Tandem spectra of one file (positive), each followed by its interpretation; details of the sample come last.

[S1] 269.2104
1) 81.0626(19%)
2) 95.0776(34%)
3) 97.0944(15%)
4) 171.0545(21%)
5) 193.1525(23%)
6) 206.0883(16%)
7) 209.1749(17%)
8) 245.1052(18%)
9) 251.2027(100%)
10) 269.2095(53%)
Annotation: Ion formula probably C16H29O3+. Some main peaks are unassigned, so the spectrum may be mixed. Retention 206 s.

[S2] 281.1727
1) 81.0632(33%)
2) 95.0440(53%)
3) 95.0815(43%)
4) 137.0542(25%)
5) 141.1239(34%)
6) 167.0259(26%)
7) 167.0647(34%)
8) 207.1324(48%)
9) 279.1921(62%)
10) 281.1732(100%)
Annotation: Ion formula probably C16H25O4+. The call may need more than this one scan. Some main peaks are unassigned, so the spectrum may be mixed. Retention 207 s.

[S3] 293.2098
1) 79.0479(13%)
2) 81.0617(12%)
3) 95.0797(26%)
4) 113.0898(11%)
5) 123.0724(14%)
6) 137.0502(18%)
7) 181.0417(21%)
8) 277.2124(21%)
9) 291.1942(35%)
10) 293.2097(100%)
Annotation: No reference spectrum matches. No formula scored well. Retention 207 s.

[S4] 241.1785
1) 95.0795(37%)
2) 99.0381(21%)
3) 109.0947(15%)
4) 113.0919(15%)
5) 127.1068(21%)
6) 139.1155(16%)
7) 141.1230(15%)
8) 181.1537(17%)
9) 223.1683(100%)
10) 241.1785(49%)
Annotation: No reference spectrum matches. No formula scored well. Neutral losses: H2O to 223.1683. Retention 208 s.

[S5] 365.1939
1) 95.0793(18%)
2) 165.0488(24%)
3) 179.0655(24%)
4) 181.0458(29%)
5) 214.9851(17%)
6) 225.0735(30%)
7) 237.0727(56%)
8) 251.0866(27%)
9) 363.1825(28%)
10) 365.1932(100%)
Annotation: Ion formula probably C18H30NaO6+. Some main peaks are unassigned, so the spectrum may be mixed. Retention 209 s.

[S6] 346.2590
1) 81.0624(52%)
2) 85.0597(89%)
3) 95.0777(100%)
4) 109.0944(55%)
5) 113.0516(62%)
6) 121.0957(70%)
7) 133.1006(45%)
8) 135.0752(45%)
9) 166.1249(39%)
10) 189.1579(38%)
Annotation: Ion formula probably C18H36NO5+. The call may need more than this one scan. Some main peaks are unassigned, so the spectrum may be mixed. Retention 209 s.

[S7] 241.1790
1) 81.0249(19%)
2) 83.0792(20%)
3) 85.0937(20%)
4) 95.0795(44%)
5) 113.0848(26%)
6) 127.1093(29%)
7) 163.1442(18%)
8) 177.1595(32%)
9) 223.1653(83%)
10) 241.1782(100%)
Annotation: Ion formula probably C14H25O3+. The call may need more than this one scan. Some main peaks are unassigned, so the spectrum may be mixed. Retention 210 s.

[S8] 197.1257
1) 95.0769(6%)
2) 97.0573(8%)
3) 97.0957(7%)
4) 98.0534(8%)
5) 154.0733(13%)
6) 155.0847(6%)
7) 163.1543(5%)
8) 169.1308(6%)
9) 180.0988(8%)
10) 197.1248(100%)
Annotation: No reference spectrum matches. No formula scored well. Neutral losses: NH3 to 180.0988, CO to 169.1308. Retention 214 s.

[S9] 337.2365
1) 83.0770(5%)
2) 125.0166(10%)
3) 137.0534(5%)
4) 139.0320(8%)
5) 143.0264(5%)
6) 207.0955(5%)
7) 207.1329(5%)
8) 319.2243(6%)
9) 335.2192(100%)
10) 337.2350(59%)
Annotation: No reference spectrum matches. Ranked ion formulas (unconfirmed): C20H33O4+, score 0.61. Retention 215 s.

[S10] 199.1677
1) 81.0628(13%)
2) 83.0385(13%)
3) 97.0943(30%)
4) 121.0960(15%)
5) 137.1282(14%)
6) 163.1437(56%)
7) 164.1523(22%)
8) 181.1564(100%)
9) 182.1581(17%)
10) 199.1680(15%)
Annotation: Ion formula probably C12H23O2+. Retention 215 s.

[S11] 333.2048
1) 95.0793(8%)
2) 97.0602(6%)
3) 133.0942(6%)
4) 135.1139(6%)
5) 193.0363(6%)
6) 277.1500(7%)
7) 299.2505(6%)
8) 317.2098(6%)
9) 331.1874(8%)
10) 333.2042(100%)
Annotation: Ion formula probably C18H30NaO4+. The call may need more than this one scan. Retention 217 s.

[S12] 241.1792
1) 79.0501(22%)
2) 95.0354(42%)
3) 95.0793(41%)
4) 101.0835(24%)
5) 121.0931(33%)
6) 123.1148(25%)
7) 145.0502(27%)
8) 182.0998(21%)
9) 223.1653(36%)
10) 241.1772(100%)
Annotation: Ion formula probably C14H25O3+. The call may need more than this one scan. Some main peaks are unassigned, so the spectrum may be mixed. Retention 218 s.

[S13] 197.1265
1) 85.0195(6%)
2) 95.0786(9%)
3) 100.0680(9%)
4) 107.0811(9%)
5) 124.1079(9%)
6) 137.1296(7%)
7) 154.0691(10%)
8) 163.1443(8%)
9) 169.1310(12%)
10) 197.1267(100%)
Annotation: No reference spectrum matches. No formula scored well. Neutral losses: CO to 169.1310. Retention 224 s.

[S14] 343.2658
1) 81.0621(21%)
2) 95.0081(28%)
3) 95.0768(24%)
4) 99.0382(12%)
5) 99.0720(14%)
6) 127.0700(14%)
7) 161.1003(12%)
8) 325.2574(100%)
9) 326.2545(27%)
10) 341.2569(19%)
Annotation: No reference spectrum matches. No formula scored well. Retention 225 s.

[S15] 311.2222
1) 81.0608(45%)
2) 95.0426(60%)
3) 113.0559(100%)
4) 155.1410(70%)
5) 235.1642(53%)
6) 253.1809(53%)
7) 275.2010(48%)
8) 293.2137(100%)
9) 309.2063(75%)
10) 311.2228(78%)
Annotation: Ion formula probably C18H31O4+. Some main peaks are unassigned, so the spectrum may be mixed. Retention 226 s.

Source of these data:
Source given for the study: Homo sapiens
Acquired on: maXis
Preparation in this study: Culture supernatant cleaned by Oasis HLB SPE (wash 5% methanol, elute 100% methanol); reverse phase C18 LC-MS, positive ESI, maXis Impact HD.
Method: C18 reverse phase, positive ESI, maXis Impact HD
Medium: tryptic soy broth
Extract: SPE, 100% methanol elution
Setting: aerobic
Material: culture supernatant
Project: HMP cultures full set
Repository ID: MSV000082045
